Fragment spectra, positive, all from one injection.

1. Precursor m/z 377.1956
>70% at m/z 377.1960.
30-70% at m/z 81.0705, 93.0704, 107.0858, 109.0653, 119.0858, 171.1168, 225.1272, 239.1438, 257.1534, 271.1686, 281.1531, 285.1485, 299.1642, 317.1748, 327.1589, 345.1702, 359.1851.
C21H29O6+; most likely C21H28O6 as [M+H]+. No structure assigned. Retention time: 8.7 min.
Peak formulas, by exact mass: 81.0705 = C6H9+; 93.0704 = C7H9+; 107.0858 = C8H11+; 109.0653 = C7H9O+; 119.0858 = C9H11+; 171.1168 = C13H15+; 225.1272 = C16H17O+; 239.1438 = C17H19O+; 257.1534 = C17H21O2+; 285.1485 = C18H21O3+ (C3H8O3 lost); 299.1642 = C19H23O3+ (C2H6O3 lost); 317.1748 = C19H25O4+ (C2H4O2 lost); 345.1702 = C20H25O5+ (CH4O lost); 377.1960 = precursor

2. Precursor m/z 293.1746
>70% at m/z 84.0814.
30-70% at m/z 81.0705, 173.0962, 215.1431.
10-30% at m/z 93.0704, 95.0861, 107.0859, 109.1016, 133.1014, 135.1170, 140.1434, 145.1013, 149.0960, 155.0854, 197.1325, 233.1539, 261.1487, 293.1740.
Neutral losses: CH4O to 261.1487, C2H4O2 to 233.1539. Fragments with one fitting formula: 173.0962 C12H13O+, 145.1013 C11H13+, 140.1434 C9H18N+, 135.1170 C10H15+, 109.1016 C8H13+, 107.0859 C8H11+, 95.0861 C7H11+, 93.0704 C7H9+, 84.0814 C5H10N+, 81.0705 C6H9+. Retention time: 9.1 min.

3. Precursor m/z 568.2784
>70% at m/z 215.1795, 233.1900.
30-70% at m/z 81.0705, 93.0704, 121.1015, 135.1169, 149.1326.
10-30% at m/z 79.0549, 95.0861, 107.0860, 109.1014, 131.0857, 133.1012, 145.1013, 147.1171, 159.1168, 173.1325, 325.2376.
Tentatively the lipid SQMG 16:3 (C25H42O11S, [M+NH4]+). Retention time: 9.1 min.
Peak formulas, by exact mass: 79.0549 = C6H7+; 81.0705 = C6H9+; 93.0704 = C7H9+; 95.0861 = C7H11+; 107.0860 = C8H11+; 109.1014 = C8H13+; 131.0857 = C10H11+; 135.1169 = C10H15+; 145.1013 = C11H13+; 147.1171 = C11H15+; 149.1326 = C11H17+; 159.1168 = C12H15+; 173.1325 = C13H17+; 215.1795 = C16H23+; 233.1900 = C16H25O+; 325.2376 = C19H33O4+

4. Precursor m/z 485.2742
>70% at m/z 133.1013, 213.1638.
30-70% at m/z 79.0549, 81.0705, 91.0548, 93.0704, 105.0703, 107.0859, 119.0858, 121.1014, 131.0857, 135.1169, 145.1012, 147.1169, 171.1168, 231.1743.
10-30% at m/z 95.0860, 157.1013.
Tentatively the lipid MGMG 16:4 (C25H40O9, [M+H]+). Retention time: 9.2 min.
Peak formulas, by exact mass: 79.0549 = C6H7+; 81.0705 = C6H9+; 91.0548 = C7H7+; 93.0704 = C7H9+; 95.0860 = C7H11+; 105.0703 = C8H9+; 107.0859 = C8H11+; 119.0858 = C9H11+; 131.0857 = C10H11+; 135.1169 = C10H15+; 145.1012 = C11H13+; 147.1169 = C11H15+; 157.1013 = C12H13+; 171.1168 = C13H15+; 213.1638 = C16H21+; 231.1743 = C16H23O+

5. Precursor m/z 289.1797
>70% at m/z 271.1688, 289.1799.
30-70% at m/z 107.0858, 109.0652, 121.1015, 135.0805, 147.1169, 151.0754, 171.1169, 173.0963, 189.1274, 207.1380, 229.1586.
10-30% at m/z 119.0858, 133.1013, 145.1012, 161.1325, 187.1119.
Ion formula C18H25O3+; adduct and structure open. Retention time: 8.8 min.
Peak formulas, by exact mass: 107.0858 = C8H11+; 109.0652 = C7H9O+; 119.0858 = C9H11+; 135.0805 = C9H11O+; 145.1012 = C11H13+; 147.1169 = C11H15+; 151.0754 = C9H11O2+; 161.1325 = C12H17+; 171.1169 = C13H15+; 173.0963 = C12H13O+; 187.1119 = C13H15O+; 189.1274 = C13H17O+; 207.1380 = C13H19O2+ (C5H6O lost); 229.1586 = C16H21O+ (C2H4O2 lost); 289.1799 = precursor

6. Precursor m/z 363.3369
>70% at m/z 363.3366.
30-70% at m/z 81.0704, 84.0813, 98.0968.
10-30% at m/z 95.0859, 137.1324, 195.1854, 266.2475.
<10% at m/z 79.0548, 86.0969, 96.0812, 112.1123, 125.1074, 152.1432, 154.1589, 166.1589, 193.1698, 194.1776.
Best ion formula, uncertain: C23H43N2O+. Retention time: 8.9 min.
Peak formulas, by exact mass: 79.0548 = C6H7+; 81.0704 = C6H9+; 84.0813 = C5H10N+; 86.0969 = C5H12N+; 95.0859 = C7H11+; 96.0812 = C6H10N+; 98.0968 = C6H12N+; 112.1123 = C7H14N+; 125.1074 = C7H13N2+; 137.1324 = C10H17+; 152.1432 = C10H18N+; 154.1589 = C10H20N+; 166.1589 = C11H20N+; 193.1698 = C12H21N2+; 195.1854 = C12H23N2+; 363.3366 = precursor

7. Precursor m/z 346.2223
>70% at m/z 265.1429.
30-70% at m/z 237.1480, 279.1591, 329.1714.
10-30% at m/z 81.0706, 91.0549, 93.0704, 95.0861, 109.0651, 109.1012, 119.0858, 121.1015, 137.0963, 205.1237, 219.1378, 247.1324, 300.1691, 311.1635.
Best ion formula, uncertain: C17H32NO6+. Retention time: 9.1 min.
Peak formulas, by exact mass: 81.0706 = C6H9+; 91.0549 = C7H7+; 93.0704 = C7H9+; 95.0861 = C7H11+; 109.0651 = C7H9O+; 109.1012 = C8H13+; 119.0858 = C9H11+; 137.0963 = C9H13O+; 219.1378 = C14H19O2+; 279.1591 = C16H23O4+ (CH9NO2 lost)

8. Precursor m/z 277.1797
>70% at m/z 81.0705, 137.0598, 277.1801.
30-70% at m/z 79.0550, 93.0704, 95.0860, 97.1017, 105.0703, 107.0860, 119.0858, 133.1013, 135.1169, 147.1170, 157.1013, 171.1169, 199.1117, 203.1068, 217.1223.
Fragments with one fitting formula: 171.1169 C13H15+, 157.1013 C12H13+, 147.1170 C11H15+, 135.1169 C10H15+, 119.0858 C9H11+, 107.0860 C8H11+, 105.0703 C8H9+, 97.1017 C7H13+, 95.0860 C7H11+, 93.0704 C7H9+, 81.0705 C6H9+. Retention time: 8.9 min.

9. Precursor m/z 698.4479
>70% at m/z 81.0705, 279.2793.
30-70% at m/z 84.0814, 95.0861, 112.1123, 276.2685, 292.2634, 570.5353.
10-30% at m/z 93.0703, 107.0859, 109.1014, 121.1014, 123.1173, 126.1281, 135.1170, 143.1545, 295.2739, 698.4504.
Fragments with one fitting formula: 143.1545 C8H19N2+, 135.1170 C10H15+, 126.1281 C8H16N+, 123.1173 C9H15+, 112.1123 C7H14N+, 109.1014 C8H13+, 107.0859 C8H11+, 95.0861 C7H11+, 93.0703 C7H9+, 84.0814 C5H10N+, 81.0705 C6H9+. Retention time: 9.0 min.

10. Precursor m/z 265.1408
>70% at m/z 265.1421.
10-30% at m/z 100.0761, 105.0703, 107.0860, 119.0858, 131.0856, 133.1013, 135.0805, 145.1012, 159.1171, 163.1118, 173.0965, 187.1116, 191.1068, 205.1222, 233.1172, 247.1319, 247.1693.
Best ion formula, uncertain: C13H22NaO4+. Retention time: 8.9 min.
Peak formulas, by exact mass: 105.0703 = C8H9+; 107.0860 = C8H11+; 119.0858 = C9H11+; 131.0856 = C10H11+; 135.0805 = C9H11O+; 145.1012 = C11H13+; 159.1171 = C12H15+; 163.1118 = C11H15O+; 173.0965 = C12H13O+ (CH9NaO3 lost); 187.1116 = C13H15O+ (H7NaO3 lost); 191.1068 = C12H15O2+ (CH7NaO2 lost); 205.1222 = C13H17O2+ (H5NaO2 lost); 247.1319 = C13H20NaO3+ (H2O lost); 265.1421 = precursor

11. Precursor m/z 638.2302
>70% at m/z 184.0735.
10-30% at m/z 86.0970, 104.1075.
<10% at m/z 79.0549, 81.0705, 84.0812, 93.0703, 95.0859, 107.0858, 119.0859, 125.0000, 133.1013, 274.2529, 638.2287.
Fragments with one fitting formula: 104.1075 C5H14NO+, 86.0970 C5H12N+. Formula candidates: C37H37NO7P+ (91% of fragment height). Retention time: 9.0 min.

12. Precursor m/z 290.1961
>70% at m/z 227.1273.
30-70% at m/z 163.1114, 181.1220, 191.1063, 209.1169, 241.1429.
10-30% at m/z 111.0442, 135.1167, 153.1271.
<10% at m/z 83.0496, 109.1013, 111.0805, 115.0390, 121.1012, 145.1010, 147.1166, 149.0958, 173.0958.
C14H28NO5+; most likely C14H24O5 as [M+NH4]+. No structure assigned. Retention time: 9.1 min.
Peak formulas, by exact mass: 83.0496 = C5H7O+; 109.1013 = C8H13+; 111.0442 = C6H7O2+; 111.0805 = C7H11O+; 115.0390 = C5H7O3+; 135.1167 = C10H15+; 145.1010 = C11H13+; 147.1166 = C11H15+; 153.1271 = C10H17O+; 163.1114 = C11H15O+; 173.0958 = C12H13O+; 181.1220 = C11H17O2+; 191.1063 = C12H15O2+ (C2H13NO3 lost); 209.1169 = C12H17O3+ (C2H11NO2 lost)

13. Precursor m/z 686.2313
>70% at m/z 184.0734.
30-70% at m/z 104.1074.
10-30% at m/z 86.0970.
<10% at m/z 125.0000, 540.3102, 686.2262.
Fragments with one fitting formula: 104.1074 C5H14NO+, 86.0970 C5H12N+. Retention time: 9.1 min.

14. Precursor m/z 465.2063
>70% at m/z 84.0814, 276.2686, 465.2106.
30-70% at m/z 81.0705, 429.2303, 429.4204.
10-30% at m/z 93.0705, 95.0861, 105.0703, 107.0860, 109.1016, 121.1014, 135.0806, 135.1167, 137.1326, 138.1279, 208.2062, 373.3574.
Neutral losses: HCl to 429.2303. Fragments with one fitting formula: 138.1279 C9H16N+, 137.1326 C10H17+, 135.0806 C9H11O+, 109.1016 C8H13+, 107.0860 C8H11+, 105.0703 C8H9+, 95.0861 C7H11+, 93.0705 C7H9+, 84.0814 C5H10N+, 81.0705 C6H9+. Retention time: 8.8 min.

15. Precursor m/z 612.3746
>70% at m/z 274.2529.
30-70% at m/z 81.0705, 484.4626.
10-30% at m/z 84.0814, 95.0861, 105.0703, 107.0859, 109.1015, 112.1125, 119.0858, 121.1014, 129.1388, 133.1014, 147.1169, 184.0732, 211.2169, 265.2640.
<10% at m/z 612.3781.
Ion formula C32H54NO10+; adduct and structure open. This scan alone may not settle the call. Retention time: 8.7 min.
Peak formulas, by exact mass: 81.0705 = C6H9+; 84.0814 = C5H10N+; 95.0861 = C7H11+; 105.0703 = C8H9+; 107.0859 = C8H11+; 109.1015 = C8H13+; 112.1125 = C7H14N+; 119.0858 = C9H11+; 147.1169 = C11H15+; 184.0732 = C9H12O4+•; 274.2529 = C19H32N+; 612.3781 = precursor

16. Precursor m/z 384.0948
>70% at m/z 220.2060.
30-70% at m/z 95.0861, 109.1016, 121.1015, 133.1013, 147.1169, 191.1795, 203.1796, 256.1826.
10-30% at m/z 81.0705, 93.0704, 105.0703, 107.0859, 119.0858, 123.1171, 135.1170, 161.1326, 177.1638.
Fragments with one fitting formula: 161.1326 C12H17+, 147.1169 C11H15+, 135.1170 C10H15+, 123.1171 C9H15+, 119.0858 C9H11+, 109.1016 C8H13+, 107.0859 C8H11+, 105.0703 C8H9+, 95.0861 C7H11+, 93.0704 C7H9+, 81.0705 C6H9+. Retention time: 9.2 min.

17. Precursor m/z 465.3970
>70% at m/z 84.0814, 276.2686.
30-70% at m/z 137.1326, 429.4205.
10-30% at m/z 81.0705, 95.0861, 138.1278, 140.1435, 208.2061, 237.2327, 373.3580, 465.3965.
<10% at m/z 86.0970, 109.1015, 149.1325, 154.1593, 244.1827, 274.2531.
Neutral losses: HCl to 429.4205. Fragments with one fitting formula: 154.1593 C10H20N+, 149.1325 C11H17+, 140.1435 C9H18N+, 138.1278 C9H16N+, 137.1326 C10H17+, 109.1015 C8H13+, 95.0861 C7H11+, 86.0970 C5H12N+, 84.0814 C5H10N+, 81.0705 C6H9+. Retention time: 8.9 min.

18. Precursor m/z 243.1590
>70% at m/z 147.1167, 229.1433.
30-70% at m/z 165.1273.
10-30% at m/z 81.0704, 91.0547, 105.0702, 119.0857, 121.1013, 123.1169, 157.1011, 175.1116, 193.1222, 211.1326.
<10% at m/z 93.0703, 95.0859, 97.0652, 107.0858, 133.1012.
Tentatively the lipid FA 12:2;O2 methyl ester (C13H22O4, [M+H]+). Retention time: 8.9 min.
Peak formulas, by exact mass: 81.0704 = C6H9+; 91.0547 = C7H7+; 97.0652 = C6H9O+; 105.0702 = C8H9+; 107.0858 = C8H11+; 119.0857 = C9H11+; 123.1169 = C9H15+; 147.1167 = C11H15+ (C2H8O4 lost); 157.1011 = C12H13+ (CH10O4 lost); 165.1273 = C11H17O+ (C2H6O3 lost); 175.1116 = C12H15O+ (CH8O3 lost); 193.1222 = C12H17O2+ (CH6O2 lost); 211.1326 = C12H19O3+ (CH4O lost); 229.1433 = C12H21O4+ (CH2 lost)

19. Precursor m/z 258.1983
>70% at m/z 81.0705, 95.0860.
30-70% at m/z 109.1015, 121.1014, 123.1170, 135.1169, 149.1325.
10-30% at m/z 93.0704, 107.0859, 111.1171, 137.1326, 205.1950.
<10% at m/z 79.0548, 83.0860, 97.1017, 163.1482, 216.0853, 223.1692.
Fragments with one fitting formula: 149.1325 C11H17+, 137.1326 C10H17+, 135.1169 C10H15+, 123.1170 C9H15+, 111.1171 C8H15+, 109.1015 C8H13+, 107.0859 C8H11+, 97.1017 C7H13+, 95.0860 C7H11+, 93.0704 C7H9+, 83.0860 C6H11+, 81.0705 C6H9+, 79.0548 C6H7+. Retention time: 8.8 min.

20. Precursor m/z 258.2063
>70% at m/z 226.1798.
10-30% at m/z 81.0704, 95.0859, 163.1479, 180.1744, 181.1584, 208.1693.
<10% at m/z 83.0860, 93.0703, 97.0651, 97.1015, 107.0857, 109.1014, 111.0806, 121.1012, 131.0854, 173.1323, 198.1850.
C14H28NO3+; most likely C14H27NO3 as [M+H]+. No structure assigned. Class: Fatty Acyls. Retention time: 9.1 min.
Ranked candidates for C14H27NO3 [M+H]+: COC(=O)CCCCCCCCCCCC(N)=O (in silico) (9%); 14-amino-14-oxotetradecanoic acid, NC(=O)CCCCCCCCCCCCC(=O)O (in silico) (3%); none of these (88%)
Peak formulas, by exact mass: 81.0704 = C6H9+; 83.0860 = C6H11+; 93.0703 = C7H9+; 95.0859 = C7H11+; 97.1015 = C7H13+; 107.0857 = C8H11+; 163.1479 = C12H19+ (C2H9NO3 lost); 173.1323 = C13H17+ (CH11NO3 lost); 180.1744 = C12H22N+ (C2H6O3 lost); 181.1584 = C12H21O+ (C2H7NO2 lost); 198.1850 = C12H24NO+ (C2H4O2 lost); 208.1693 = C13H22NO+ (CH6O2 lost)

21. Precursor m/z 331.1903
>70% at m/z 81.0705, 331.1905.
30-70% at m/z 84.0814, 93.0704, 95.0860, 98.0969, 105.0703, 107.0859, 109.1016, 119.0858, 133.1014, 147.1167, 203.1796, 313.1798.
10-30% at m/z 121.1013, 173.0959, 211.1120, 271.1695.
Neutral losses: H2O to 313.1798, C2H4O2 to 271.1695. Fragments with one fitting formula: 119.0858 C9H11+, 109.1016 C8H13+, 107.0859 C8H11+, 105.0703 C8H9+, 98.0969 C6H12N+, 95.0860 C7H11+, 93.0704 C7H9+, 84.0814 C5H10N+, 81.0705 C6H9+. Retention time: 8.9 min.

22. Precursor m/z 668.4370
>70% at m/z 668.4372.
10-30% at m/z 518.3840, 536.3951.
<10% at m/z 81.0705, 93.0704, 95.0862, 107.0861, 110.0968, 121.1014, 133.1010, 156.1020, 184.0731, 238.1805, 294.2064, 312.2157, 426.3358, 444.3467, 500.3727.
Best ion formula, uncertain: C36H62NO10+. Retention time: 9.1 min.
Peak formulas, by exact mass: 81.0705 = C6H9+; 93.0704 = C7H9+; 95.0862 = C7H11+; 107.0861 = C8H11+; 110.0968 = C7H12N+; 156.1020 = C8H14NO2+; 184.0731 = C9H12O4+•; 238.1805 = C14H24NO2+; 294.2064 = C17H28NO3+; 518.3840 = C31H52NO5+; 536.3951 = C31H54NO6+; 668.4372 = precursor

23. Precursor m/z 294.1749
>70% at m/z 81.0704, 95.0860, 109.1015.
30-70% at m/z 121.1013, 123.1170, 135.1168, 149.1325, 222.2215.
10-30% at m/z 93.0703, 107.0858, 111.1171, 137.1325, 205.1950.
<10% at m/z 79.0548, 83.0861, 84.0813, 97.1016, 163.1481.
Fragments with one fitting formula: 149.1325 C11H17+, 137.1325 C10H17+, 135.1168 C10H15+, 123.1170 C9H15+, 111.1171 C8H15+, 109.1015 C8H13+, 107.0858 C8H11+, 97.1016 C7H13+, 95.0860 C7H11+, 93.0703 C7H9+, 83.0861 C6H11+, 81.0704 C6H9+, 79.0548 C6H7+. Retention time: 8.8 min.

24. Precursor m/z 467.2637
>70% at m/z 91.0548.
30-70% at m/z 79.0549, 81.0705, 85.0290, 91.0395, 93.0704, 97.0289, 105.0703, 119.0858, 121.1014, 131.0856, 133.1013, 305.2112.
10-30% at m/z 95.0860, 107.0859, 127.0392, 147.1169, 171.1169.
Likely the lipid MGMG 16:4 (C25H40O9, [M+H-H2O]+). Retention time: 9.2 min.
Peak formulas, by exact mass: 79.0549 = C6H7+; 81.0705 = C6H9+; 85.0290 = C4H5O2+; 91.0395 = C3H7O3+; 91.0548 = C7H7+; 93.0704 = C7H9+; 95.0860 = C7H11+; 97.0289 = C5H5O2+; 105.0703 = C8H9+; 107.0859 = C8H11+; 119.0858 = C9H11+; 127.0392 = C6H7O3+; 131.0856 = C10H11+; 147.1169 = C11H15+; 171.1169 = C13H15+; 305.2112 = C19H29O3+

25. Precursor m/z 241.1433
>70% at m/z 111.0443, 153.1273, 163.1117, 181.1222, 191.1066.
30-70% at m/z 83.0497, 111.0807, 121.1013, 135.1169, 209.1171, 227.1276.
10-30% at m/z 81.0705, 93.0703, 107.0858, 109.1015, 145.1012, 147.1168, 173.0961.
C13H21O4+; most likely C13H20O4 as [M+H]+. No structure assigned. Retention time: 9.1 min.
Ranked candidates for C13H20O4 [M+H]+: methyl 7-(3-hydroxy-5-oxocyclopenten-1-yl)heptanoate, COC(=O)CCCCCCC1=CC(O)CC1=O (9%); methyl 7-(2,5-dioxocyclopentyl)heptanoate, COC(=O)CCCCCCC1C(=O)CCC1=O (9%); methyl 7-(2-methyl-5-oxo-2H-furan-4-yl)heptanoate, COC(=O)CCCCCCC1=CC(C)OC1=O (4%); methyl 7-(4-hydroxy-5-oxocyclopenten-1-yl)heptanoate, COC(=O)CCCCCCC1=CCC(O)C1=O (4%); none of these (74%)
Peak formulas, by exact mass: 81.0705 = C6H9+; 83.0497 = C5H7O+; 93.0703 = C7H9+; 107.0858 = C8H11+; 109.1015 = C8H13+; 111.0443 = C6H7O2+; 111.0807 = C7H11O+; 135.1169 = C10H15+; 145.1012 = C11H13+ (C2H8O4 lost); 147.1168 = C11H15+ (C2H6O4 lost); 153.1273 = C10H17O+ (C3H4O3 lost); 163.1117 = C11H15O+ (C2H6O3 lost); 173.0961 = C12H13O+ (CH8O3 lost); 181.1222 = C11H17O2+ (C2H4O2 lost); 191.1066 = C12H15O2+ (CH6O2 lost); 209.1171 = C12H17O3+ (CH4O lost); 227.1276 = C12H19O4+ (CH2 lost)

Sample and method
Source given for the study: environmental samples
Mass spectrometer: Q Exactive
Preparation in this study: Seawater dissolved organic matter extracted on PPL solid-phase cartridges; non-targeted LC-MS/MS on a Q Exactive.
Extract: PPL solid-phase extraction
Setting: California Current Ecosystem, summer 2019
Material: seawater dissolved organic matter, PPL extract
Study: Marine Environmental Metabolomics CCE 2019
